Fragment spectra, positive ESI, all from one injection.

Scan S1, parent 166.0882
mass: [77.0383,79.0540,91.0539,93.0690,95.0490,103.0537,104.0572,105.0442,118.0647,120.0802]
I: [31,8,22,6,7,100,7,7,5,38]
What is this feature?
[M+H]+ of C9H11NO2; best candidate, uncertain: Phenylalanine, NC(Cc1ccccc1)C(=O)O. Confidence 0.68. Elutes at 0.5 min.
Possible structures for C9H11NO2 [M+H]+ (probability): Phenylalanine, NC(Cc1ccccc1)C(=O)O: 68% | other: 32%

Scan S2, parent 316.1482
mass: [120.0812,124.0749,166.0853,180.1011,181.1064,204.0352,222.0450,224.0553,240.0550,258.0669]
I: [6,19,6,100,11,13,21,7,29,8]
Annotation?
Probably not a sample metabolite as such: calcium adduct ion, CaC13H26NO5+. Confidence 0.51. Elutes at 5.3 min.

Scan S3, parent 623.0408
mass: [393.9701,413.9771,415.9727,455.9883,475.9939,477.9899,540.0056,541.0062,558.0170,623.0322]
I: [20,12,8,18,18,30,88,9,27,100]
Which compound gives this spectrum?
Reads as inorganic or metal-containing ion. This scan alone may not settle the call. Confidence 0.74. Elutes at 1.7 min.

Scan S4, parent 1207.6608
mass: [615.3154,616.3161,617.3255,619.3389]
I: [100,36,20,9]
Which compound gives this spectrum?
Composition C66H88N8NaO12+; not identified further. This ion alone may not settle the call. Some main peaks are unassigned, so the spectrum may be mixed. Elutes at 5.4 min.

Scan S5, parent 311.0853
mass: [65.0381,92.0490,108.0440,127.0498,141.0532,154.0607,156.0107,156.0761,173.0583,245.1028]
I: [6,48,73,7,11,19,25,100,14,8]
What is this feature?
[M+H]+ of C12H14N4O4S; best candidate, uncertain: Sulfadimethoxine, COc1cc(NS(=O)(=O)c2ccc(N)cc2)nc(OC)n1. Likely class: Benzene and substituted derivatives. This scan alone may not settle the call. Confidence 0.68. Elutes at 3.9 min.
Possible structures for C12H14N4O4S [M+H]+ (probability): Sulfadimethoxine, COc1cc(NS(=O)(=O)c2ccc(N)cc2)nc(OC)n1: 68% | Sulfadoxine, COc1ncnc(NS(=O)(=O)c2ccc(N)cc2)c1OC: 7% | sulphamoprine, COc1cc(OC)nc(NS(=O)(=O)c2ccc(N)cc2)n1: 5% | other: 20%

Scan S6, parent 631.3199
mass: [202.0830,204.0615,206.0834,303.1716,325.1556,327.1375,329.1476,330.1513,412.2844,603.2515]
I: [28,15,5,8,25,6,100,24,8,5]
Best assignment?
Best ion formula, uncertain: C33H44N4NaO7+. Confidence 0.51. Elutes at 4.4 min.
Possible structures for C33H44N4O7 [M+Na]+ (probability): CCC1=C(C)C(Cc2[nH]c(Cc3[nH]c(CC4NC(=O)C(C)=C4CCO)c(C)c3CCC(=O)O)c(CCC(=O)O)c2C)NC1=O: 25% | other: 75%

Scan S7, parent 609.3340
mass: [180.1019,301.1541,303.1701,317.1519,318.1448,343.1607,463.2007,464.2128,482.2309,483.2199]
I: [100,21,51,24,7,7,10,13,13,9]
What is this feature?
C33H45N4O7+; most likely C33H44N4O7 as [M+H]+. No structure assigned. This scan alone may not settle the call. Confidence 0.73. Elutes at 4.3 min.
Possible structures for C33H44N4O7 [M+H]+ (probability): CCC1=C(C)C(Cc2[nH]c(Cc3[nH]c(CC4NC(=O)C(C)=C4CCO)c(C)c3CCC(=O)O)c(CCC(=O)O)c2C)NC1=O: 22% | CC=C1C(=O)NC(Cc2[nH]c(Cc3[nH]c(=CC4NC(=O)C(C)C4CC)c(=CO)c3CCC(=O)O)c(CCC(=O)O)c2C)C1C: 3% | CCC1C(=O)NC(Cc2[nH]c(Cc3[nH]c(C=C4NC(=O)C(C)C4CC)c(C)c3CCC(=O)O)c(CCC(=O)O)c2C)C1=CO: 3% | other: 72%

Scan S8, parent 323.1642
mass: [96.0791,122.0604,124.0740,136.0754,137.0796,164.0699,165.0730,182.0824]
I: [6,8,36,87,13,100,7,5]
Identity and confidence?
Best ion formula, uncertain: C16H23N2O5+. This scan alone may not settle the call. Confidence 0.87. Elutes at 3.2 min.

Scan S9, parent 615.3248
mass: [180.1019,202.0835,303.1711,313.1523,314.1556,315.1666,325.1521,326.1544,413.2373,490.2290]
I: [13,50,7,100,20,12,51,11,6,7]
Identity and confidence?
[M+Na]+ of C33H44N4O6; best candidate, uncertain: Urobilinogen, CCC1=C(C)C(Cc2[nH]c(Cc3[nH]c(CC4NC(=O)C(C)=C4CC)c(C)c3CCC(=O)O)c(CCC(=O)O)c2C)NC1=O. Likely class: Tetrapyrroles and derivatives. This scan alone may not settle the call. Confidence 0.61. Elutes at 5.4 min.
Possible structures for C33H44N4O6 [M+Na]+ (probability): Urobilinogen, CCC1=C(C)C(Cc2[nH]c(Cc3[nH]c(CC4NC(=O)C(C)=C4CC)c(C)c3CCC(=O)O)c(CCC(=O)O)c2C)NC1=O: 61% | CCC1=C(C)C(Cc2[nH]c(Cc3[nH]c(CC4NC(=O)C(CC)=C4C)c(C)c3CCC(=O)O)c(CCC(=O)O)c2C)NC1=O: 6% | other: 33%

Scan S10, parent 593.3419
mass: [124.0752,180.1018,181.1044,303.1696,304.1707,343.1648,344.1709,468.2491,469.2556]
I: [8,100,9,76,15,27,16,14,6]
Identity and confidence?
Best ion formula, uncertain: C33H45N4O6+. This scan alone may not settle the call. Confidence 0.71. Elutes at 5.3 min.
Possible structures for C33H44N4O6 [M+H]+ (probability): Urobilinogen, CCC1=C(C)C(Cc2[nH]c(Cc3[nH]c(CC4NC(=O)C(C)=C4CC)c(C)c3CCC(=O)O)c(CCC(=O)O)c2C)NC1=O: 30% | CCC1=C(C)C(Cc2[nH]c(Cc3[nH]c(CC4NC(=O)C(CC)=C4C)c(C)c3CCC(=O)O)c(CCC(=O)O)c2C)NC1=O: 3% | other: 67%

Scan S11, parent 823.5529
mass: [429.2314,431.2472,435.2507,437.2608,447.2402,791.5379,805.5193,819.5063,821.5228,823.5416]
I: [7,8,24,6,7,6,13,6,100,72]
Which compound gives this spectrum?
Composition C48H80KO8+; not identified further. This ion alone may not settle the call. Elutes at 5.6 min.

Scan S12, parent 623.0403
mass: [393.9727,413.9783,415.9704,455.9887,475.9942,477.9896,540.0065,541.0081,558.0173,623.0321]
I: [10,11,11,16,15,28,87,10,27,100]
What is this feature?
Reads as inorganic or metal-containing ion. This scan alone may not settle the call. Confidence 0.74. Elutes at 0.6 min.

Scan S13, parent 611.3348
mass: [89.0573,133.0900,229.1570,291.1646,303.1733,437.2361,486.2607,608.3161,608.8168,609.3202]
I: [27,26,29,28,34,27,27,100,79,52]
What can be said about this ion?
Best ion formula, uncertain: C33H45N4O7+. What was isolated is the M+2 isotope of that ion. Confidence 0.54. Elutes at 3.8 min.

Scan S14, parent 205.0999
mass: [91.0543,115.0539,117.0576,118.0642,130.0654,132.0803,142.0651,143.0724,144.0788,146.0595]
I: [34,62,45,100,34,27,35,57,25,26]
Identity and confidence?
C11H13N2O2+; most likely C11H12N2O2 as [M+H]+. No structure assigned. Confidence 0.86. Elutes at 1.0 min.
Possible structures for C11H12N2O2 [M+H]+ (probability): Tryptophan, NC(Cc1c[nH]c2ccccc12)C(=O)O: 16% | other: 84%

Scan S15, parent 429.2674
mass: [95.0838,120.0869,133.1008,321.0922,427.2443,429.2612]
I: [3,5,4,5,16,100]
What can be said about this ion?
Best ion formula, uncertain: C24H38NaO5+. This scan alone may not settle the call. Elutes at 4.9 min.

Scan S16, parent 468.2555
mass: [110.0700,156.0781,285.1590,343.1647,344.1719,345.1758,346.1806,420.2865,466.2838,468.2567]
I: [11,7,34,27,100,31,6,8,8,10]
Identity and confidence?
Best ion formula, uncertain: C26H34N3O5+. This scan alone may not settle the call. Confidence 0.64. Elutes at 3.8 min.

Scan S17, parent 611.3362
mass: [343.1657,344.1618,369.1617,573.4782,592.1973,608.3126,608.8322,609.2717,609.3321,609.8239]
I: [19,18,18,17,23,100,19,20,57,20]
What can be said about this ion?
Best ion formula, uncertain: C33H45N4O7+. What was isolated is the M+2 isotope of that ion. Elutes at 3.8 min.

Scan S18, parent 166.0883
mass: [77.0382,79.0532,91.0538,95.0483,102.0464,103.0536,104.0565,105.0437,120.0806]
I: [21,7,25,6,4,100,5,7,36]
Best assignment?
[M+H]+ of C9H11NO2; best candidate, uncertain: Phenylalanine, NC(Cc1ccccc1)C(=O)O. Confidence 0.68. Elutes at 0.5 min.
Possible structures for C9H11NO2 [M+H]+ (probability): Phenylalanine, NC(Cc1ccccc1)C(=O)O: 68% | other: 32%

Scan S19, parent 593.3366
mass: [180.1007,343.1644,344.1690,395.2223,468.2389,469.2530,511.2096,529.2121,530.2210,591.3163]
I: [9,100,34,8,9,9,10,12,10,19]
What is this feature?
C33H45N4O6+; most likely C33H44N4O6 as [M+H]+. No structure assigned. This scan alone may not settle the call. Confidence 0.77. Elutes at 5.2 min.
Possible structures for C33H44N4O6 [M+H]+ (probability): Urobilinogen, CCC1=C(C)C(Cc2[nH]c(Cc3[nH]c(CC4NC(=O)C(C)=C4CC)c(C)c3CCC(=O)O)c(CCC(=O)O)c2C)NC1=O: 34% | other: 66%

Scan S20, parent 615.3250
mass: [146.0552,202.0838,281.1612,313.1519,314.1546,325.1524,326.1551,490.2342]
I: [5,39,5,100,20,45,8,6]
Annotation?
[M+Na]+ of C33H44N4O6, probably Urobilinogen, CCC1=C(C)C(Cc2[nH]c(Cc3[nH]c(CC4NC(=O)C(C)=C4CC)c(C)c3CCC(=O)O)c(CCC(=O)O)c2C)NC1=O. Likely class: Tetrapyrroles and derivatives. Confidence 0.71. Elutes at 5.3 min.
Possible structures for C33H44N4O6 [M+Na]+ (probability): Urobilinogen, CCC1=C(C)C(Cc2[nH]c(Cc3[nH]c(CC4NC(=O)C(C)=C4CC)c(C)c3CCC(=O)O)c(CCC(=O)O)c2C)NC1=O: 71% | CCC1=C(C)C(Cc2[nH]c(Cc3[nH]c(CC4NC(=O)C(CC)=C4C)c(C)c3CCC(=O)O)c(CCC(=O)O)c2C)NC1=O: 8% | other: 21%

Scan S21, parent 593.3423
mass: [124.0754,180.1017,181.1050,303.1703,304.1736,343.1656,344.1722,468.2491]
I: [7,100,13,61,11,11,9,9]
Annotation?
Best ion formula, uncertain: C33H45N4O6+. This scan alone may not settle the call. Confidence 0.63. Elutes at 5.4 min.
Possible structures for C33H44N4O6 [M+H]+ (probability): Urobilinogen, CCC1=C(C)C(Cc2[nH]c(Cc3[nH]c(CC4NC(=O)C(C)=C4CC)c(C)c3CCC(=O)O)c(CCC(=O)O)c2C)NC1=O: 25% | CCC1=C(C)C(Cc2[nH]c(Cc3[nH]c(CC4NC(=O)C(CC)=C4C)c(C)c3CCC(=O)O)c(CCC(=O)O)c2C)NC1=O: 3% | other: 72%

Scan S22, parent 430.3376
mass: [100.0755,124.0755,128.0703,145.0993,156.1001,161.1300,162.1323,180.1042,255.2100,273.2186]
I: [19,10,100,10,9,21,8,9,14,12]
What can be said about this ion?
Best ion formula, uncertain: C27H44NO3+. This scan alone may not settle the call. Confidence 0.85. Elutes at 4.2 min.

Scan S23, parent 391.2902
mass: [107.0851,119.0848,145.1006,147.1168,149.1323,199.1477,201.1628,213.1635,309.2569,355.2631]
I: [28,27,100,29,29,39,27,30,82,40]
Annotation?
C24H39O4+; most likely C24H38O4 as [M+H]+. No structure assigned. Likely class: Steroids and steroid derivatives. This scan alone may not settle the call. Confidence 0.77. Elutes at 5.7 min.
Possible structures for C24H38O4 [M+H]+ (probability): Apocholic acid, CC(CCC(=O)O)C1CCC2=C3CCC4CC(O)CCC4(C)C3CC(O)C21C: 30% | CC(CCC(=O)O)C1CCC2C3CCC4CCCCC4(C)C3C(=O)C(O)C12C: 6% | 3beta-Hydroxy-11-oxo-5beta-cholan-24-oic Acid, CC(CCC(=O)O)C1CCC2C3CCC4CC(O)CCC4(C)C3C(=O)CC12C: 5% | 3a,7k-chenodeoxy-cholic-acid, CC(CCC(=O)O)C1CCC2C3C(=O)CC4CC(O)CCC4(C)C3CCC12C: 3% | other: 56%

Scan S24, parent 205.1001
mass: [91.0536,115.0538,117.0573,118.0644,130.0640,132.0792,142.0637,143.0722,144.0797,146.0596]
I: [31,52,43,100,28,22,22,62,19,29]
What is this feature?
C11H13N2O2+; most likely C11H12N2O2 as [M+H]+. No structure assigned. Likely class: Indoles and derivatives. Confidence 0.86. Elutes at 0.9 min.
Possible structures for C11H12N2O2 [M+H]+ (probability): Tryptophan, NC(Cc1c[nH]c2ccccc12)C(=O)O: 16% | other: 84%

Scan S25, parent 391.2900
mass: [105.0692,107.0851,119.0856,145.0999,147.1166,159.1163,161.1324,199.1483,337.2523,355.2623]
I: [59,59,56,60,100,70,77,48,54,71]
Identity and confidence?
C24H39O4+; most likely C24H38O4 as [M+H]+. No structure assigned. Likely class: Steroids and steroid derivatives. Confidence 0.78. Elutes at 5.5 min.
Possible structures (probability): CC(CCC(=O)O)C1CCC2C3CC(=O)C4CC(O)CCC4(C)C3CCC12C as [M+H]+: 16% | 3beta,7beta-Dihydroxychol-5-en-24-oic Acid, CC(CCC(=O)O)C1CCC2C3C(O)C=C4CC(O)CCC4(C)C3CCC12C as [M+H]+: 6% | Muricholic acid, CC(CCC(=O)O)C1CCC2C3C(O)C(O)C4CC(O)CCC4(C)C3CCC12C as [M+H-H2O]+: 4% | 12alpha-hydroxy-3-oxo-5beta-cholan-24-oate, CC(CCC(=O)O)C1CCC2C3CCC4CC(=O)CCC4(C)C3CC(O)C12C as [M+H]+: 4% | other: 70%

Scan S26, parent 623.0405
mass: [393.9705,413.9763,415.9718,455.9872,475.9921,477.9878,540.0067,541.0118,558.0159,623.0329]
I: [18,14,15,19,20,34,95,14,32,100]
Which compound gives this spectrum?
Reads as inorganic or metal-containing ion. This scan alone may not settle the call. Confidence 0.72. Elutes at 0.1 min.

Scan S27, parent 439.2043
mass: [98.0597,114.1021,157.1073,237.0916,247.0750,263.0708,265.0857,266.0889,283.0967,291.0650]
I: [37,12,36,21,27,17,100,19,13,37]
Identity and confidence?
[M+H]+ of C23H26N4O5; a weak lead is NC(N)=NCCCCNC(=O)C1c2cc(C=CC(=O)O)ccc2OC1c1ccc(O)cc1 or something close to it. Confidence 0.51. Elutes at 3.5 min.
Possible structures for C23H26N4O5 [M+H]+ (probability): NC(N)=NCCCCNC(=O)C1c2cc(C=CC(=O)O)ccc2OC1c1ccc(O)cc1: 38% | NC(N)=NCCCCNC(=O)C=Cc1ccc2c(c1)C(C(=O)O)C(c1ccc(O)cc1)O2: 7% | N=C(N)NCCCCNC(=O)C1C(=Cc2ccc(O)cc2)C(=O)OC1c1ccc(O)cc1 (in silico): 3% | other: 52%

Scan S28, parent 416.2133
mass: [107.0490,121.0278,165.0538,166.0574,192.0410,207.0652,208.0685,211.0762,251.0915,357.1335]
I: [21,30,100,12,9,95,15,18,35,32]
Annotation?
Best ion formula, uncertain: C23H30NO6+. Confidence 0.55. Elutes at 3.6 min.

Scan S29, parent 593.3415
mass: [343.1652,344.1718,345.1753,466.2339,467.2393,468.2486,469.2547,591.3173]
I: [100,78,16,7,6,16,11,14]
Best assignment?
Best ion formula, uncertain: C33H45N4O6+. This scan alone may not settle the call. Confidence 0.72. Elutes at 4.1 min.

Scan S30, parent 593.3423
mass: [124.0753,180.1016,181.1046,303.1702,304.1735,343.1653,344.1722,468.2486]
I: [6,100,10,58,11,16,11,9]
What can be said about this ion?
C33H45N4O6+; most likely C33H44N4O6 as [M+H]+. No structure assigned. This scan alone may not settle the call. Confidence 0.72. Elutes at 5.3 min.
Possible structures for C33H44N4O6 [M+H]+ (probability): Urobilinogen, CCC1=C(C)C(Cc2[nH]c(Cc3[nH]c(CC4NC(=O)C(C)=C4CC)c(C)c3CCC(=O)O)c(CCC(=O)O)c2C)NC1=O: 34% | CCC1=C(C)C(Cc2[nH]c(Cc3[nH]c(CC4NC(=O)C(CC)=C4C)c(C)c3CCC(=O)O)c(CCC(=O)O)c2C)NC1=O: 4% | other: 62%

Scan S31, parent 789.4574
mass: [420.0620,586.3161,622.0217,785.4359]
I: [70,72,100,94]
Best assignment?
Best ion formula, uncertain: C34H70NaO18+. This scan alone may not settle the call. Elutes at 3.7 min.

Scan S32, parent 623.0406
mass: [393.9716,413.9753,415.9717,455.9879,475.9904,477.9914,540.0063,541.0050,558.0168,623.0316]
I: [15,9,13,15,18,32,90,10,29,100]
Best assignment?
Reads as inorganic or metal-containing ion. This scan alone may not settle the call. Confidence 0.71. Elutes at 0.0 min.

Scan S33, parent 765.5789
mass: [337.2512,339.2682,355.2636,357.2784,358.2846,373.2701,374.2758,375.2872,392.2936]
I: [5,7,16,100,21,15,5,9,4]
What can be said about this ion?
Best ion formula, uncertain: C48H77O7+. Confidence 0.76. Elutes at 5.6 min.

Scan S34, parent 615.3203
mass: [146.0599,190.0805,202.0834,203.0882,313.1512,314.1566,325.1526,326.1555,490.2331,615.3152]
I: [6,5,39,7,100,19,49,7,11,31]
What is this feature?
[M+Na]+ of C33H44N4O6, probably Urobilinogen, CCC1=C(C)C(Cc2[nH]c(Cc3[nH]c(CC4NC(=O)C(C)=C4CC)c(C)c3CCC(=O)O)c(CCC(=O)O)c2C)NC1=O. Likely class: Tetrapyrroles and derivatives. Confidence 0.72. Elutes at 5.3 min.
Possible structures for C33H44N4O6 [M+Na]+ (probability): Urobilinogen, CCC1=C(C)C(Cc2[nH]c(Cc3[nH]c(CC4NC(=O)C(C)=C4CC)c(C)c3CCC(=O)O)c(CCC(=O)O)c2C)NC1=O: 72% | CCC1=C(C)C(Cc2[nH]c(Cc3[nH]c(CC4NC(=O)C(CC)=C4C)c(C)c3CCC(=O)O)c(CCC(=O)O)c2C)NC1=O: 8% | other: 20%

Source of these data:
Species: Homo sapiens
Acquired on: maXis
Study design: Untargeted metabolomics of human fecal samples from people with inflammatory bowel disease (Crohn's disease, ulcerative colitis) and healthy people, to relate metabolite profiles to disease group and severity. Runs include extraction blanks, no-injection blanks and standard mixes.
Preparation in this study: Fecal extracts analysed by C18 reversed-phase UHPLC coupled to a high-resolution Q-Exactive mass spectrometer.
Clinical group: healthy
Material: feces
Project: IBD Severity Part 2 Human Samples
